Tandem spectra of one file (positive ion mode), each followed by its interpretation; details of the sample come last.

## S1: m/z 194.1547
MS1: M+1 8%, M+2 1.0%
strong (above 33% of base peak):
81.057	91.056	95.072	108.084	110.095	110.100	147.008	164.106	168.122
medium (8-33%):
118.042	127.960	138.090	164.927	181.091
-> Best ion formula, uncertain: C12H20NO+. A better scan would help confirm this. Some main peaks are unassigned, so the spectrum may be mixed. RT = 1289 s Energy setting: 15.

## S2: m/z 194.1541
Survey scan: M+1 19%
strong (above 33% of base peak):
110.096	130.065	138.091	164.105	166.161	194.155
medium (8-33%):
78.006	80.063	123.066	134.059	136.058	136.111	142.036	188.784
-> Best ion formula, uncertain: C12H20NO+. A better scan would help confirm this. RT = 1320 s Energy setting: 15.

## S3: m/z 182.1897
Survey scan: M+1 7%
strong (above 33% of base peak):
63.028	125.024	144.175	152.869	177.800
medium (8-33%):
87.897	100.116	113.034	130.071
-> Best ion formula, uncertain: C12H24N+. Some main peaks are unassigned, so the spectrum may be mixed. RT = 1156 s Energy setting: 15.

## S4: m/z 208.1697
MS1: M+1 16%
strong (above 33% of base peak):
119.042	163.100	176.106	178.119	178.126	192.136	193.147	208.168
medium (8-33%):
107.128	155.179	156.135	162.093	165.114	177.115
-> Best ion formula, uncertain: C13H22NO+. Some main peaks are unassigned, so the spectrum may be mixed. RT = 1329 s Energy setting: 15.

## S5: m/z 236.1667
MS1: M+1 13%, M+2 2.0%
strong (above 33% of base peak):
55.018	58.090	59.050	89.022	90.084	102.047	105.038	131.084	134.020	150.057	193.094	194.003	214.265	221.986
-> Fragments with one fitting formula: 59.050 C3H7O+, 55.018 C3H3O+. RT = 1211 s Energy setting: 15.

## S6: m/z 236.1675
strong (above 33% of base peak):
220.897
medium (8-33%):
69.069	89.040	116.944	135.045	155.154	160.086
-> No annotation. RT = 1130 s Energy setting: 15.

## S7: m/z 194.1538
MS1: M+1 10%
strong (above 33% of base peak):
50.012	71.038	77.039 [C6H5+]	136.113 [C9H14N+ (C3H6O lost)]	138.092 [C8H12NO+ (C4H8 lost)]	164.109
medium (8-33%):
65.970	88.896	107.007	109.089	128.976	130.912	132.077	137.095 [C9H13O+ (C3H7N lost)]
-> Best ion formula, uncertain: C12H20NO+. A better scan would help confirm this. Confidence 0.77. RT = 1309 s Energy setting: 15.

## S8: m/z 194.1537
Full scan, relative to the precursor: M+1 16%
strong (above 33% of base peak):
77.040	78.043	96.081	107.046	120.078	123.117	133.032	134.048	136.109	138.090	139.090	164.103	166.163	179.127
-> Neutral losses: C4H8 to 138.090. Fragments with one fitting formula: 123.117 C9H15+, 96.081 C6H10N+. RT = 1331 s Energy setting: 15.

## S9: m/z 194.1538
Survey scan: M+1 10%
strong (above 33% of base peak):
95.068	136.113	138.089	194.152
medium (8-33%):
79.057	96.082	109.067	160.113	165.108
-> Best ion formula, uncertain: C12H20NO+. RT = 1309 s Energy setting: 15.

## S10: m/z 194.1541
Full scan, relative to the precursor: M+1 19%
strong (above 33% of base peak):
92.060	109.101 [C8H13+ (C4H7NO lost)]	110.096 [C7H12N+ (C5H8O lost)]	136.110 [C9H14N+ (C3H6O lost)]	137.085	138.093	156.176	166.159 [C11H20N+ (CO lost)]
medium (8-33%):
93.061	174.181
-> Best ion formula, uncertain: C12H20NO+. A better scan would help confirm this. Confidence 0.77. RT = 1320 s Energy setting: 15.

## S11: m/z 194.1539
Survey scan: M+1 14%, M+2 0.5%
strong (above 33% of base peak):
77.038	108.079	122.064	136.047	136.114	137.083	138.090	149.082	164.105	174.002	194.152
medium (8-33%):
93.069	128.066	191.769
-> Best ion formula, uncertain: C12H20NO+. RT = 1299 s Energy setting: 15.

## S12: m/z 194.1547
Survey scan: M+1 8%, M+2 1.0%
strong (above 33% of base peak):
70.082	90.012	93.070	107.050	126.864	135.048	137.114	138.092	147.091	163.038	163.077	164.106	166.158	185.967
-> Best ion formula, uncertain: C12H20NO+. A better scan would help confirm this. Some main peaks are unassigned, so the spectrum may be mixed. RT = 1289 s Energy setting: 15.

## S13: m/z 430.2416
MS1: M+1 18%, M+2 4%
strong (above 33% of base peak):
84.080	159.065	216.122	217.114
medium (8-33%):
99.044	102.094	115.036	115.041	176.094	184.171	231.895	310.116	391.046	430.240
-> Ion formula C21H36NO8+; adduct and structure open. A better scan would help confirm this. RT = 1198 s Energy setting: 15.

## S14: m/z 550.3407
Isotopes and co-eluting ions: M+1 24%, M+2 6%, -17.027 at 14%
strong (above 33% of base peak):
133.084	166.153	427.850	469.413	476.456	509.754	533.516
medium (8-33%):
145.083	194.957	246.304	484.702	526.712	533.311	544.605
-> Neutral losses: NH3 to 533.311. RT = 1107 s Energy setting: 15.

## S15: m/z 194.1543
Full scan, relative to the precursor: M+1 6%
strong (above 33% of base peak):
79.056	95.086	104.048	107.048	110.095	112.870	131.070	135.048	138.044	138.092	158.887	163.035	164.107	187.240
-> Best ion formula, uncertain: C12H20NO+. This spectrum alone may not be enough to confirm it. Some main peaks are unassigned, so the spectrum may be mixed. RT = 1340 s Energy setting: 15.

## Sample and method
Acquired on: Waters SYNAPT G2-S
